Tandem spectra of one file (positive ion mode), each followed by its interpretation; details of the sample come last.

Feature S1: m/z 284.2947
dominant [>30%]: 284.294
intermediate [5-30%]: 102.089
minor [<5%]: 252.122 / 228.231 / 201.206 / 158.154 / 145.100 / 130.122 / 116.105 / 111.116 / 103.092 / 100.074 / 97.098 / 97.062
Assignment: Ion C18H38NO+, likely [M+H]+ of C18H37NO; structure open. Confidence 0.82. Elutes at 13.3 min.
Peak formulas, by exact mass: 284.294 C18H38NO+ (precursor) | 228.231 C14H30NO+ (C4H8 lost) | 130.122 C7H16NO+ | 116.105 C6H14NO+ | 111.116 C8H15+ | 102.089 C5H12NO+ | 100.074 C5H10NO+ | 97.098 C7H13+ | 97.062 C6H9O+
Chance of each structure for C18H37NO [M+H]+: N,N-dimethylhexadecanamide, CCCCCCCCCCCCCCCC(=O)N(C)C, p=38% | something else, p=62%

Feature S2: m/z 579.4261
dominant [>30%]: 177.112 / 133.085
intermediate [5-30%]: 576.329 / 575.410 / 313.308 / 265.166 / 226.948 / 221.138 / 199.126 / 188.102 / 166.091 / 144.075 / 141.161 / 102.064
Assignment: Low-mass fragments fit 141.161 C10H21+. Elutes at 13.4 min.

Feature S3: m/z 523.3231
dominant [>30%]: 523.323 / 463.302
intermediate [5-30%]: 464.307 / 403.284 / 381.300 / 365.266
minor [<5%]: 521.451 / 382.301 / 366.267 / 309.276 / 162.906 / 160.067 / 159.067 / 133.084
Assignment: Ion C27H48NaO8+, likely [M+Na]+ of C27H48O8; structure open. A better scan would help confirm this. Confidence 0.87. Elutes at 13.5 min.
Peak formulas, by exact mass: 523.323 C27H48NaO8+ (precursor) | 403.284 C25H39O4+ | 381.300 C23H41O4+
Chance of each structure for C27H48O8 [M+Na]+: 2,3-diacetyloxypropyl 12-acetyloxyoctadecanoate, CCCCCCC(CCCCCCCCCCC(=O)OCC(COC(C)=O)OC(C)=O)OC(C)=O, p=30% | 1,3-diacetyloxypropan-2-yl 12-acetyloxyoctadecanoate, CCCCCCC(CCCCCCCCCCC(=O)OC(COC(C)=O)COC(C)=O)OC(C)=O, p=6% | CCCCCCCC(CCCCCCCCCC(=O)OCC(COC(C)=O)OC(C)=O)OC(C)=O, p=5% | 2,3-diacetyloxypropyl 3-acetyloxyoctadecanoate, CCCCCCCCCCCCCCCC(CC(=O)OCC(COC(C)=O)OC(C)=O)OC(C)=O, p=3% | something else, p=56%

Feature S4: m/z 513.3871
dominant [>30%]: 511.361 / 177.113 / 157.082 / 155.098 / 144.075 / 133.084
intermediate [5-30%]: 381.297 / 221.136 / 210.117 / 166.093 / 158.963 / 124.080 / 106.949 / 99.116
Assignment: Low-mass fragments fit 99.116 C7H15+. Elutes at 13.5 min.

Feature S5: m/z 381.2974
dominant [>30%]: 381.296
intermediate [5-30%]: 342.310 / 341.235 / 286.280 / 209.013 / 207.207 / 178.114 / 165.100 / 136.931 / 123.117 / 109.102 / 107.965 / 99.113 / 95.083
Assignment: Best ion formula, uncertain: C21H42NaO4+. A better scan would help confirm this. Elutes at 13.6 min.

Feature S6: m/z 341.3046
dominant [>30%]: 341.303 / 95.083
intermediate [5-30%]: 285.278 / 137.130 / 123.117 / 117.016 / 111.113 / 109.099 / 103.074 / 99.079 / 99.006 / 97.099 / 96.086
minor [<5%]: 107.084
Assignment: Probably MG 18:0, C21H42O4, as [M+H-H2O]+. Confidence 0.77. Elutes at 13.6 min.
Peak formulas, by exact mass: 341.303 C21H41O3+ (precursor) | 285.278 C18H37O2+ (C3H4O lost) | 137.130 C10H17+ | 123.117 C9H15+ | 109.099 C8H13+ | 107.084 C8H11+ | 103.074 C5H11O2+ | 99.079 C6H11O+ | 97.099 C7H13+ | 95.083 C7H11+

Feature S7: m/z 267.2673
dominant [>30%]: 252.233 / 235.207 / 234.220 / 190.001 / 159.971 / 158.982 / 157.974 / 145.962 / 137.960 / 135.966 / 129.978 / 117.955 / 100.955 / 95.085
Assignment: Best ion formula, uncertain: C18H35O+. Some main peaks are unassigned, so the spectrum may be mixed. Elutes at 13.7 min.

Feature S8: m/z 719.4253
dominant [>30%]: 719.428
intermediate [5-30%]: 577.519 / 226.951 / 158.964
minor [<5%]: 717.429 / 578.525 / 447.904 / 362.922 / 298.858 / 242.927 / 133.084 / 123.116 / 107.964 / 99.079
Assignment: Best ion formula, uncertain: C42H64KO7+. Another ion of the same compound would help confirm this. Elutes at 13.9 min.

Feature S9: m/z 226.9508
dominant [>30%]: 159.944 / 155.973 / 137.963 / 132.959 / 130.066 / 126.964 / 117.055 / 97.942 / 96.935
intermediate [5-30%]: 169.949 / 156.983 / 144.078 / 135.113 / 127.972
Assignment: No confident match or formula. Elutes at 14.1 min.

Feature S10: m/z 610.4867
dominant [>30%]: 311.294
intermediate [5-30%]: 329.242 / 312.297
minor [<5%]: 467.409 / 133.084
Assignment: Tentatively CCCCCCCCCCCCCCCCCC(=O)OCCOCCOCCOCCOCCOCCOCCO or a related isomer (C32H64O9, [M+NH4]+). Confidence 0.57. Elutes at 14.1 min.
Peak formulas, by exact mass: 467.409 C29H55O4+ | 329.242 C22H33O2+ | 311.294 C20H39O2+
Chance of each structure for C32H64O9 [M+NH4]+: CCCCCCCCCCCCCCCCCC(=O)OCCOCCOCCOCCOCCOCCOCCO, p=57% | something else, p=43%

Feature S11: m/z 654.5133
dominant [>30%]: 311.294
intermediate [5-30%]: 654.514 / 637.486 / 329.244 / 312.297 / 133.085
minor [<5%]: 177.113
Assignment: Likely CCCCCCCCCCCCCCCCCC(=O)OCCOCCOCCOCCOCCOCCOCCOCCO or a close isomer (C34H68O10, [M+NH4]+). Confidence 0.71. Elutes at 14.2 min.
Peak formulas, by exact mass: 654.514 C34H72NO10+ (precursor) | 637.486 C34H69O10+ (NH3 lost) | 329.244 C22H33O2+ | 311.294 C20H39O2+
Chance of each structure for C34H68O10 [M+NH4]+: CCCCCCCCCCCCCCCCCC(=O)OCCOCCOCCOCCOCCOCCOCCOCCO, p=71% | something else, p=29%

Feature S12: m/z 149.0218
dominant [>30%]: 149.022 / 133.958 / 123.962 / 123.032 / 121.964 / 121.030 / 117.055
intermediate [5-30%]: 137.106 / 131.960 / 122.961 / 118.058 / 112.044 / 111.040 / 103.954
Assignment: Best ion formula, uncertain: C8H5O3+. A better scan would help confirm this. Some main peaks are unassigned, so the spectrum may be mixed. Elutes at 14.2 min.

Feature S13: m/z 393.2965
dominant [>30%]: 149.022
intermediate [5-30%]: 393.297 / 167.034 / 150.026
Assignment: Ion C22H42NaO4+, likely [M+Na]+ of C22H42O4; structure open. Elutes at 14.2 min.

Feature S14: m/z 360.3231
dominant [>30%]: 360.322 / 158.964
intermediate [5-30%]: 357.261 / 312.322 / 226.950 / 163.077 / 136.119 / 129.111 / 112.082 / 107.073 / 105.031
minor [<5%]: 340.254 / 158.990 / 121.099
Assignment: The ion is C22H43NNaO+. Another ion of the same compound would help confirm this. Some main peaks are unassigned, so the spectrum may be mixed. Elutes at 14.3 min.

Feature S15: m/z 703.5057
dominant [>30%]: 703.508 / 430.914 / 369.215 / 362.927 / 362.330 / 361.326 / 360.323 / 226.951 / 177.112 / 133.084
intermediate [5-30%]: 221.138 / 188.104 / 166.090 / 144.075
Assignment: Unknown. Elutes at 14.3 min.

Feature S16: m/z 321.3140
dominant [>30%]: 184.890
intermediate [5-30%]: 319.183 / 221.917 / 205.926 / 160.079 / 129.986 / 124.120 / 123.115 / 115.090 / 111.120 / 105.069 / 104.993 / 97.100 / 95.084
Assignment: The ion is C22H41O+. A better scan would help confirm this. Some main peaks are unassigned, so the spectrum may be mixed. Elutes at 14.3 min.

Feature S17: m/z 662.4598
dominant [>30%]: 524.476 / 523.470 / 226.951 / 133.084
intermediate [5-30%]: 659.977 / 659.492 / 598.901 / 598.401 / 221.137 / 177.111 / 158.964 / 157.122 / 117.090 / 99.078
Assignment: Not annotated. Elutes at 14.4 min.

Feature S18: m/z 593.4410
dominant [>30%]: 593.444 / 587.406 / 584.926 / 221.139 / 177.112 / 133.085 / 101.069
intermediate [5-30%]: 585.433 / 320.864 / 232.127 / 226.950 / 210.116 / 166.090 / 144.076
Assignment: Low-mass fragments fit 101.069 C4H9N2O+. Elutes at 14.4 min.

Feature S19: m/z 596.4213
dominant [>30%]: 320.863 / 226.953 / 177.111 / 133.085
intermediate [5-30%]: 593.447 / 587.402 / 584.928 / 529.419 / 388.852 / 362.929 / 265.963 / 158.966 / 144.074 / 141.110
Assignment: Low-mass fragments fit 144.074 C5H10N3O2+. Elutes at 14.5 min.

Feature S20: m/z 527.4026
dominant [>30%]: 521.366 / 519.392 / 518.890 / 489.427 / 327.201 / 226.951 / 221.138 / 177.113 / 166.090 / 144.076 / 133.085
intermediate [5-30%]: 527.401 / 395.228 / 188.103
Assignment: Unknown. Elutes at 14.5 min.

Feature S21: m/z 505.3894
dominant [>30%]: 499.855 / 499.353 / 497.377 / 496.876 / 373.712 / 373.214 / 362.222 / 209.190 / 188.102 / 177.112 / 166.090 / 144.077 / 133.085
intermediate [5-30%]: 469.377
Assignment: No annotation. Elutes at 14.5 min.

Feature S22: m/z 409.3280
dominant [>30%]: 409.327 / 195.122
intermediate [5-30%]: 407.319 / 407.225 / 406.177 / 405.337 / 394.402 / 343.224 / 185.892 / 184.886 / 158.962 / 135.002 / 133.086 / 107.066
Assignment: Best ion formula, uncertain: C23H46NaO4+. Another ion of the same compound would help confirm this. Elutes at 14.6 min.

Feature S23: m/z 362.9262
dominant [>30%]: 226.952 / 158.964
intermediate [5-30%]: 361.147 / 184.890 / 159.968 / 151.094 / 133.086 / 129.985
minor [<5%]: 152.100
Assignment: Reads as inorganic or metal-containing ion. A better scan would help confirm this. Confidence 0.65. Elutes at 14.8 min.

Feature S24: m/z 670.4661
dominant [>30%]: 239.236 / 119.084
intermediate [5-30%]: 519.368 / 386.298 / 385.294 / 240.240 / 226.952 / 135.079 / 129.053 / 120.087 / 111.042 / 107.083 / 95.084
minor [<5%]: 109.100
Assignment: Best ion formula, uncertain: C40H64NO7+. Confidence 0.70. Elutes at 15.0 min.
Peak formulas, by exact mass: 519.368 C31H51O6+ | 239.236 C16H31O+ | 135.079 C9H11O+ | 129.053 C6H9O3+ | 119.084 C9H11+ | 111.042 C6H7O2+ | 109.100 C8H13+ | 107.083 C8H11+ | 95.084 C7H11+

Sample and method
Species: Xenorhabdus
Mass spectrometer: impact
Preparation in this study: Bacterial culture extracts analysed by UPLC-HRMS on a Bruker impact QTOF instrument.
Data set: Xenorhabdus Photorhabdus GoetheUni
MassIVE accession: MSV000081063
